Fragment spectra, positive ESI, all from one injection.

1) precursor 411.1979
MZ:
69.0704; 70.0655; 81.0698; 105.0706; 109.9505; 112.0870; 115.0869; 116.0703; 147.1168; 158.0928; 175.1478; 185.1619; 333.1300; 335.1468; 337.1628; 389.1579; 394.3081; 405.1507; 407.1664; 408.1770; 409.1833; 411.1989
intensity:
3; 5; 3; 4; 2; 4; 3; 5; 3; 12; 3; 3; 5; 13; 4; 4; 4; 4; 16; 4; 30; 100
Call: Low-mass fragments fit 158.0928 C6H12N3O2+, 147.1168 C11H15+, 116.0703 C5H10NO2+, 115.0869 C5H11N2O+, 112.0870 C5H10N3+, 105.0706 C8H9+, 81.0698 C6H9+, 70.0655 C4H8N+, 69.0704 C5H9+. Retention time: 5.6 min.

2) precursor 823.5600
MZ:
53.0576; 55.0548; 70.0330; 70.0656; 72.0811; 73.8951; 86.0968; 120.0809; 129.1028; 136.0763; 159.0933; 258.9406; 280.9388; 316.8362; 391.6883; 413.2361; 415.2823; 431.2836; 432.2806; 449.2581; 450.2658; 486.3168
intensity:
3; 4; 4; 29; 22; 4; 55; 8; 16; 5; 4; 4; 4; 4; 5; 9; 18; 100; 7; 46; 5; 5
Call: Best ion formula, uncertain: C38H85N2O12P2+. This ion alone may not settle the call. (p = 0.53). Retention time: 5.7 min.
Peak formulas, by exact mass: 55.0548 = C4H7+; 70.0656 = C4H8N+; 72.0811 = C4H10N+; 86.0968 = C5H12N+; 120.0809 = C8H10N+; 136.0763 = C8H10NO+; 258.9406 = C4H5O9P2+

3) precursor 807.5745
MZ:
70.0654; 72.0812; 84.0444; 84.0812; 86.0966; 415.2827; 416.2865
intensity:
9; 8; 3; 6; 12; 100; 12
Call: Low-mass fragments fit 86.0966 C5H12N+, 84.0812 C5H10N+, 72.0812 C4H10N+, 70.0654 C4H8N+. Retention time: 5.7 min.

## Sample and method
Organism: Mus musculus
MS platform: Q Exactive
Material: ileum
Method: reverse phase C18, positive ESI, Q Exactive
Extract: methanol-water (1:1)
Title: ABX 3D Mouse Plates 1-16
Repository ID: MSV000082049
